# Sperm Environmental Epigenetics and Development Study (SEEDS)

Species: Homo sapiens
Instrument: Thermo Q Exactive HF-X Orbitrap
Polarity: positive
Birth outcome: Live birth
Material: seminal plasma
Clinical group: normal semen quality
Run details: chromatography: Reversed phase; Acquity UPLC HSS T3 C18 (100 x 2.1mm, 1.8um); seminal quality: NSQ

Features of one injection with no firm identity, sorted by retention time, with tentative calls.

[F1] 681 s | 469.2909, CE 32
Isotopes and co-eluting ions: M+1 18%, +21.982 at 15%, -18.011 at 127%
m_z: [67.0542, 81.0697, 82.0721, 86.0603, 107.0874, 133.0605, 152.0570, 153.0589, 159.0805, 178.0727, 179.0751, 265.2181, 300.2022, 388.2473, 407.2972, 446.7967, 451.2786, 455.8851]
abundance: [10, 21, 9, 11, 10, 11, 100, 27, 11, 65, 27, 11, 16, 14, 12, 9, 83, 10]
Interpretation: Ion formula probably C24H41N2O7+. This ion alone may not settle the call.

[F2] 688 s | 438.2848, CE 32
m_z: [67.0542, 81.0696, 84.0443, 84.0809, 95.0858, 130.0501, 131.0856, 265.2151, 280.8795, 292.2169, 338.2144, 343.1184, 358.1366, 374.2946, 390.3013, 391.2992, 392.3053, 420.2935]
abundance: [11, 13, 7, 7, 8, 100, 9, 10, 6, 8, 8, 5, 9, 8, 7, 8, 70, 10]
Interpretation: Ion formula probably C24H40NO6+. The spectrum may be mixed.
Fragment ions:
m/z 67.0542 C5H7+
m/z 81.0696 C6H9+
m/z 84.0443 C4H6NO+
m/z 84.0809 C5H10N+
m/z 95.0858 C7H11+
m/z 130.0501 C5H8NO3+
m/z 131.0856 C10H11+

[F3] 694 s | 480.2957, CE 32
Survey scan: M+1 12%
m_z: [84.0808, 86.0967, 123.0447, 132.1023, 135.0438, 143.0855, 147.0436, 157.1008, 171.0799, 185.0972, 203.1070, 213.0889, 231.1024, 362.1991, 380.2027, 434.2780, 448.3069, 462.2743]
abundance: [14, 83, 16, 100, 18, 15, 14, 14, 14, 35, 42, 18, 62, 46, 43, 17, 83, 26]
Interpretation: By mass alone: 157.1008 C12H13+, 143.0855 C11H11+, 132.1023 C6H14NO2+, 123.0447 C7H7O2+, 86.0967 C5H12N+, 84.0808 C5H10N+.

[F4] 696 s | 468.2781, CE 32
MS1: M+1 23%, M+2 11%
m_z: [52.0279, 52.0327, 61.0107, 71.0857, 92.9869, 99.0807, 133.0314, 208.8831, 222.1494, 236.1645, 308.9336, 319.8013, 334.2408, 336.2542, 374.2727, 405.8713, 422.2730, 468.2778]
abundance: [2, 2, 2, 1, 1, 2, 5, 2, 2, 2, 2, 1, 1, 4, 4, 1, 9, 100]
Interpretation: Ion formula probably C25H42NO5S+.
Fragment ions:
m/z 61.0107 C2H5S+
m/z 71.0857 C5H11+
m/z 99.0807 C6H11O+
m/z 133.0314 C5H9O2S+
m/z 222.1494 C13H20NO2+
m/z 236.1645 C14H22NO2+
m/z 334.2408 C17H36NO3S+ loss of C8H6O2
m/z 336.2542 C20H34NO3+ loss of C5H8O2S
m/z 422.2730 C24H40NO3S+ loss of CH2O2
m/z 468.2778 C25H42NO5S+ precursor

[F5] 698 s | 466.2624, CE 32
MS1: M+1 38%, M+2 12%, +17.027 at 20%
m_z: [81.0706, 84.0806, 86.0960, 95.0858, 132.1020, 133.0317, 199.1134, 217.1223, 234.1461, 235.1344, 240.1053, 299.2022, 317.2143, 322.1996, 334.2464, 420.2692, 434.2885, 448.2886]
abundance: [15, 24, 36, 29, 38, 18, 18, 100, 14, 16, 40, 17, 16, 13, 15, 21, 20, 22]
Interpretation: By mass alone: 132.1020 C6H14NO2+, 95.0858 C7H11+, 86.0960 C5H12N+, 84.0806 C5H10N+.

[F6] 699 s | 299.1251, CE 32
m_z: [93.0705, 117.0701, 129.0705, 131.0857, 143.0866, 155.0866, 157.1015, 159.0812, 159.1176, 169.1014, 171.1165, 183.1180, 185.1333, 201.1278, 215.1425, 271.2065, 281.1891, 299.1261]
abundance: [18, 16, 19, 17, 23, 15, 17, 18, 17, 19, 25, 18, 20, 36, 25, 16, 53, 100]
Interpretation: Ion formula C16H20NaO4+; adduct and structure open. This ion alone may not settle the call. The spectrum may be mixed.
Fragment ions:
m/z 93.0705 C7H9+
m/z 117.0701 C9H9+ loss of C7H11NaO4
m/z 129.0705 C10H9+ loss of C6H11NaO4
m/z 131.0857 C10H11+ loss of C6H9NaO4
m/z 143.0866 C11H11+ loss of C5H9NaO4
m/z 155.0866 C12H11+ loss of C4H9NaO4
m/z 157.1015 C12H13+ loss of C4H7NaO4
m/z 159.0812 C11H11O+ loss of C5H9NaO3
m/z 159.1176 C12H15+ loss of C4H5NaO4
m/z 169.1014 C13H13+ loss of C3H7NaO4
m/z 171.1165 C13H15+ loss of C3H5NaO4
m/z 185.1333 C14H17+ loss of C2H3NaO4
m/z 201.1278 C14H17O+ loss of C2H3NaO3
m/z 215.1425 C15H19O+ loss of CHNaO3
m/z 299.1261 C16H20NaO4+ precursor

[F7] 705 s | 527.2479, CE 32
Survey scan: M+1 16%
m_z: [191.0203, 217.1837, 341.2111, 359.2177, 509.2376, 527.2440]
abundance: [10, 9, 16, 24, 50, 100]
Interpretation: Precursor loses H2O to 509.2376. Tentative formulas, best first: C28H36FN4O3S+, score 0.70; C20H40N4O10P+, score 0.26. If right, neutral C28H35FN4O3S, [M+H]+. Assuming C28H36FN4O3S+: main product ions: 509.2376 C28H34FN4O2S+, 341.2111 C22H29O3+.

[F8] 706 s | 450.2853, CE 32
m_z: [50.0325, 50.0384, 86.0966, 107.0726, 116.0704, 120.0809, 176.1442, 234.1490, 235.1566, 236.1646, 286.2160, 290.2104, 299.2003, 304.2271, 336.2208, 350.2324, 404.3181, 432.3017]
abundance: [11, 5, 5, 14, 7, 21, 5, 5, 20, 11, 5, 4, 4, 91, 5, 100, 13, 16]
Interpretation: Ion formula probably C25H40NO6+. The spectrum may be mixed.
Fragment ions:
m/z 86.0966 C5H12N+
m/z 107.0726 C7H9N+•
m/z 116.0704 C5H10NO2+
m/z 120.0809 C8H10N+
m/z 176.1442 C12H18N+
m/z 234.1490 C14H20NO2+
m/z 235.1566 C14H21NO2+•
m/z 236.1646 C14H22NO2+
m/z 286.2160 C19H28NO+ loss of C6H12O5
m/z 299.2003 C20H27O2+ loss of C5H13NO4
m/z 304.2271 C19H30NO2+ loss of C6H10O4
m/z 350.2324 C20H32NO4+ loss of C5H8O2

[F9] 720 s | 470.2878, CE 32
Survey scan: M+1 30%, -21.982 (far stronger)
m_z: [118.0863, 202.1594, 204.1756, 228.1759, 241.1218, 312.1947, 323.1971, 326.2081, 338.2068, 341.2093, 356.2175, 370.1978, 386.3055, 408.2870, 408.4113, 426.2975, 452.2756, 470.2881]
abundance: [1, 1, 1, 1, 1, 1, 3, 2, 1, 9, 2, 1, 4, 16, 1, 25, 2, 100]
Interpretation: Ion formula probably C26H41NNaO5+.
Fragment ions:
m/z 241.1218 C16H17O2+
m/z 326.2081 C19H29NNaO2+ loss of C7H12O3
m/z 341.2093 C20H30NaO3+ loss of C6H11NO2
m/z 386.3055 C25H40NO2+ loss of CHNaO3
m/z 408.2870 C25H39NNaO2+ loss of CH2O3
m/z 426.2975 C25H41NNaO3+ loss of CO2
m/z 470.2881 C26H41NNaO5+ precursor

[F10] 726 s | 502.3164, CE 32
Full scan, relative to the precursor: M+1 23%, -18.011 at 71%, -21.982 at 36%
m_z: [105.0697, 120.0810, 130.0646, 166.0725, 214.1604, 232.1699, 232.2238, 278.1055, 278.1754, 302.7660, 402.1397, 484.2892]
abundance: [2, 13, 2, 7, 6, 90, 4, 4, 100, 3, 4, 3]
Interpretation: Ion formula probably C29H44NO6+. This ion alone may not settle the call.
Fragment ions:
m/z 120.0810 C8H10N+
m/z 232.1699 C15H22NO+
m/z 278.1754 C16H24NO3+

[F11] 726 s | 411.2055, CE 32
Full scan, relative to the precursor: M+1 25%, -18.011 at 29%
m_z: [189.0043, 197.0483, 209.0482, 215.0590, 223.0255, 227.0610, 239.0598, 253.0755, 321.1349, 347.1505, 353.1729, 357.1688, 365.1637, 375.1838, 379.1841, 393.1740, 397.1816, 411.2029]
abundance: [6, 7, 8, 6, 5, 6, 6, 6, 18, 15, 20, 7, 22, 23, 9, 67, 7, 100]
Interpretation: Precursor loses 2 H2O to 375.1838, C2H6O to 365.1637.

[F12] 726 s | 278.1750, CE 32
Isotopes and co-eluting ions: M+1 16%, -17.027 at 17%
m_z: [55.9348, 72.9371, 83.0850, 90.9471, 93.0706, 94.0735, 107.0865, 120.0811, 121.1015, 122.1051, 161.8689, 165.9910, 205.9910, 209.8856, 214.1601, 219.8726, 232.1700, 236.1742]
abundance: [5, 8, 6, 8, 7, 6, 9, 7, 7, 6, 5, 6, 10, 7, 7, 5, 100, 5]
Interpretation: C16H24NO3+; most likely C16H23NO3 as [M+H]+. No structure assigned.
Fragment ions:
m/z 83.0850 C6H11+ loss of C10H13NO3
m/z 93.0706 C7H9+ loss of C9H15NO3
m/z 107.0865 C8H11+ loss of C8H13NO3
m/z 120.0811 C8H10N+ loss of C8H14O3
m/z 121.1015 C9H13+ loss of C7H11NO3
m/z 214.1601 C15H20N+ loss of CH2O2 + H2O
m/z 232.1700 C15H22NO+ loss of CH2O2

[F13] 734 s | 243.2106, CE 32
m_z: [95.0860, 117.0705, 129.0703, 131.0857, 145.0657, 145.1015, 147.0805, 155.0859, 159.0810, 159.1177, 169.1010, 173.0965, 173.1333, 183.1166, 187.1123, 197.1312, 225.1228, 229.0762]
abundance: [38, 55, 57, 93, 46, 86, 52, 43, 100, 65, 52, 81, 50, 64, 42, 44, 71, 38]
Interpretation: Ion formula probably C18H27+. May be an in-source fragment. The spectrum may be mixed.

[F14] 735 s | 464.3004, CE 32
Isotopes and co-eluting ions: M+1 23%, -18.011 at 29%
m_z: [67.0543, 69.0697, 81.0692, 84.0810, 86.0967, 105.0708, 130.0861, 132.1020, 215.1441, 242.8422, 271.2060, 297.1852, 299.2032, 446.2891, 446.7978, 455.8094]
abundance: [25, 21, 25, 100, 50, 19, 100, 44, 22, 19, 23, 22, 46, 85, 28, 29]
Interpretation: Ion formula probably C26H42NO6+.
Fragment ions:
m/z 67.0543 C5H7+
m/z 69.0697 C5H9+
m/z 81.0692 C6H9+
m/z 84.0810 C5H10N+
m/z 86.0967 C5H12N+
m/z 105.0708 C8H9+
m/z 130.0861 C6H12NO2+
m/z 132.1020 C6H14NO2+
m/z 215.1441 C15H19O+
m/z 271.2060 C19H27O+ loss of C7H15NO5
m/z 446.2891 C26H40NO5+ loss of H2O

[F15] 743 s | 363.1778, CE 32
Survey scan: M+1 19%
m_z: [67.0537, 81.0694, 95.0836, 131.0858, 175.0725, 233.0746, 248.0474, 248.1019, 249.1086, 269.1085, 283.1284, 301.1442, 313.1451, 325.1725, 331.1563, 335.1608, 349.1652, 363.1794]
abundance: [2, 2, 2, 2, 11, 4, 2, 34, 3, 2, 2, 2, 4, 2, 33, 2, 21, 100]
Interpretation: Ion formula probably C18H28NaO6+. This scan alone may not settle the call.

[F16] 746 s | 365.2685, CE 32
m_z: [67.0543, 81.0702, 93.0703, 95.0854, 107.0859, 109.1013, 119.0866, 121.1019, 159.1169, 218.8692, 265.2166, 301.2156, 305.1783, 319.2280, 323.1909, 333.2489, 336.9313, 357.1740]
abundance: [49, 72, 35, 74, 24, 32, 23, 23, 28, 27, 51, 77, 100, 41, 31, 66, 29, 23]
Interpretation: Ion formula C22H37O4+; adduct and structure open. The spectrum may be mixed.
Fragment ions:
m/z 67.0543 C5H7+
m/z 81.0702 C6H9+
m/z 93.0703 C7H9+
m/z 95.0854 C7H11+
m/z 107.0859 C8H11+
m/z 109.1013 C8H13+
m/z 121.1019 C9H13+
m/z 159.1169 C12H15+
m/z 265.2166 C17H29O2+ loss of C5H8O2
m/z 301.2156 C20H29O2+ loss of C2H8O2
m/z 319.2280 C20H31O3+ loss of C2H6O

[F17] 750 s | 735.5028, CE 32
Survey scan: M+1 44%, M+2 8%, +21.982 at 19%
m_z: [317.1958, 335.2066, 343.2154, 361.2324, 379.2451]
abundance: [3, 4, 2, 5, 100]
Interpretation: Tentative formulas, best first: C36H72N4O9P+, score 0.31.

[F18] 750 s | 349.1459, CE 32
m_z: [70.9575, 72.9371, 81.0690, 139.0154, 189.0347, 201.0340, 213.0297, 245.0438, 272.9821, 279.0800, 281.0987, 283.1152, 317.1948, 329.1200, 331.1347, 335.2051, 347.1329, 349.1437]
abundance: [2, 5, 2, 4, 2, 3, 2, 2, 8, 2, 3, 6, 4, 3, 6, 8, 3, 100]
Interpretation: Precursor loses H2O to 331.1347. The spectrum may be mixed.

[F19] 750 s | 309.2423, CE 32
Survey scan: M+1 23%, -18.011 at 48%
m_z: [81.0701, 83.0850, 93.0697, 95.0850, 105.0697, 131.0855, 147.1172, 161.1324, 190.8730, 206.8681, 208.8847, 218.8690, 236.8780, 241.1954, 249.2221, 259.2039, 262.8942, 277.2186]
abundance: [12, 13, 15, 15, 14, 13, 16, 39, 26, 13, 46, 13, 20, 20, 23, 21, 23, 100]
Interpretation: Ion formula probably C19H33O3+.

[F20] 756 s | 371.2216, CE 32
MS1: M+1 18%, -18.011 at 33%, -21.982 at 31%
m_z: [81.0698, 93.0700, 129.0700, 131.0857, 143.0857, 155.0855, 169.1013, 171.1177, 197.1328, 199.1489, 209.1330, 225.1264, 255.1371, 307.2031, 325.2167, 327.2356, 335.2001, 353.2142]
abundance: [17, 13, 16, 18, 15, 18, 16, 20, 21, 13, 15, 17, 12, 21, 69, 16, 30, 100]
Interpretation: Precursor loses 2 H2O to 335.2001, CH2O2 to 325.2167. By mass alone: 169.1013 C13H13+, 155.0855 C12H11+, 143.0857 C11H11+, 131.0857 C10H11+, 129.0700 C10H9+, 93.0700 C7H9+, 81.0698 C6H9+.

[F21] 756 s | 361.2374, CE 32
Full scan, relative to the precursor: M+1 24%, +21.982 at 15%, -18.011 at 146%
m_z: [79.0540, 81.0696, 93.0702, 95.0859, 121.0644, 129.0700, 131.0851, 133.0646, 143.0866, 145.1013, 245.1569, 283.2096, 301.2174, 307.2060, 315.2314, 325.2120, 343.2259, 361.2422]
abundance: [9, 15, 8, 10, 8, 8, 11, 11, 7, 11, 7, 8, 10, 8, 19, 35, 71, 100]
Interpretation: Precursor loses CH2O2 to 315.2314, 3 H2O to 307.2060, C2H4O2 to 301.2174. By mass alone: 145.1013 C11H13+, 131.0851 C10H11+, 129.0700 C10H9+, 95.0859 C7H11+, 93.0702 C7H9+, 81.0696 C6H9+, 79.0540 C6H7+.

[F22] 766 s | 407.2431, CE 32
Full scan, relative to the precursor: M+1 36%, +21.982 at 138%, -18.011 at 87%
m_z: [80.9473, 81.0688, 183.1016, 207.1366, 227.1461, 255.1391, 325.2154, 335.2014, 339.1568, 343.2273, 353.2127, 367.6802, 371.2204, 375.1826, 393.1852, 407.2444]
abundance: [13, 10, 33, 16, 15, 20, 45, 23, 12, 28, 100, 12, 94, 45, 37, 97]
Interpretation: C23H35O6+; most likely C23H34O6 as [M+H]+. No structure assigned.

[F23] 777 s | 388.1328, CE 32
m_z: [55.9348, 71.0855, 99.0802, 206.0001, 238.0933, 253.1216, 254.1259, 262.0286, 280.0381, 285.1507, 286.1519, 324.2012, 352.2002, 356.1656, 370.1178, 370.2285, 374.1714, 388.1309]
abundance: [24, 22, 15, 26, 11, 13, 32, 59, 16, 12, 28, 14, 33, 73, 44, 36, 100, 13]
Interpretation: By mass alone: 99.0802 C6H11O+, 71.0855 C5H11+. The spectrum may be mixed.

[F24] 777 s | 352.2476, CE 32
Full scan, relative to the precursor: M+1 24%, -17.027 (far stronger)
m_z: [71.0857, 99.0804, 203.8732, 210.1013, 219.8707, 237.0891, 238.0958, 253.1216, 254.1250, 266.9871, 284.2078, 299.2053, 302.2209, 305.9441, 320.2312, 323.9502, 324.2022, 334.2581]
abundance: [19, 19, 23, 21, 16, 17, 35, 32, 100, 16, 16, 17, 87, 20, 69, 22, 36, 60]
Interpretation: Ion formula probably C20H34NO4+. This ion alone may not settle the call. Much of the strong signal is not assigned to this ion.

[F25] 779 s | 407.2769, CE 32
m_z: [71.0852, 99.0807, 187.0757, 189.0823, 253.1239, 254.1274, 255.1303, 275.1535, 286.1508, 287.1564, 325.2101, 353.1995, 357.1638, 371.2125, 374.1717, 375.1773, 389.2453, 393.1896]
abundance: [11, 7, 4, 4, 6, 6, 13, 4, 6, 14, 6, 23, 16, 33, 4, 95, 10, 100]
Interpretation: By mass alone: 99.0807 C6H11O+, 71.0852 C5H11+. The spectrum may be mixed.
